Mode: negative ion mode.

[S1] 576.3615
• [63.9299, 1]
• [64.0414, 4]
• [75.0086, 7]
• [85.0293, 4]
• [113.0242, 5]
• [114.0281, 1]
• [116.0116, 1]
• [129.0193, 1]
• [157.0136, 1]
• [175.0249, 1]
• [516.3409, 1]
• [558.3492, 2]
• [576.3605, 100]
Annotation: Small ions: 157.0136 C6H5O5-, 129.0193 C5H5O4-, 113.0242 C5H5O3-, 85.0293 C4H5O2-, 75.0086 C2H3O3-. Commonly read as 113.0242 (hexuronic acid or hexose fragment), though other structures fit. RT 339 s. CE 30.

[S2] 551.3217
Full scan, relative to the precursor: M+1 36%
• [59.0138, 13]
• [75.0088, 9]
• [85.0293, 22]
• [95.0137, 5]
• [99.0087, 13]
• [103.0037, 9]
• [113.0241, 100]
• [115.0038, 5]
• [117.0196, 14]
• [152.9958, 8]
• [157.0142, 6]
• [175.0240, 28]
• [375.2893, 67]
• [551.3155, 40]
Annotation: Tentative composition C30H47O9-. RT 331 s. CE 30.
Peak assignments: 551.3155 C30H47O9- precursor; 375.2893 C24H39O3-; 175.0240 C6H7O6-; 157.0142 C6H5O5-; 117.0196 C4H5O4-; 115.0038 C4H3O4-; 113.0241 C5H5O3-; 103.0037 C3H3O4-; 99.0087 C4H3O3-; 95.0137 C5H3O2-; 85.0293 C4H5O2-; 75.0088 C2H3O3-; 59.0138 C2H3O2-

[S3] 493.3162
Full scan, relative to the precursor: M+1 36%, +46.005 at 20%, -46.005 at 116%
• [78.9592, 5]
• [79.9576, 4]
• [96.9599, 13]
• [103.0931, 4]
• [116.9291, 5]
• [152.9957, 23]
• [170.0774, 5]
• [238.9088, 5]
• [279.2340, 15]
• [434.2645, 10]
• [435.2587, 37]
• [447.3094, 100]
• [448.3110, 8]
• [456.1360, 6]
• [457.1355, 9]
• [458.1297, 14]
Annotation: The ion is C28H45O7-. RT 339 s. CE 30.

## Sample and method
Species: Mus musculus
Instrument: Thermo Orbitrap Exploris 120
Preparation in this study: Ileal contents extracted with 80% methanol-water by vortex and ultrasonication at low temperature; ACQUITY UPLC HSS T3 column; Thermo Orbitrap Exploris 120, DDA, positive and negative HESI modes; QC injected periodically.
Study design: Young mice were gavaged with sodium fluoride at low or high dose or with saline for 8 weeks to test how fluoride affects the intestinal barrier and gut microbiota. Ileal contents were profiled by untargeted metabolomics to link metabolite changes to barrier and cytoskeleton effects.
Dose: 12 mg/kg
Extract: 80% methanol-water
Strain: C57BL/6J
Treatment: sodium fluoride (gavage)
Time: 8 weeks
Material: ileal contents
Project: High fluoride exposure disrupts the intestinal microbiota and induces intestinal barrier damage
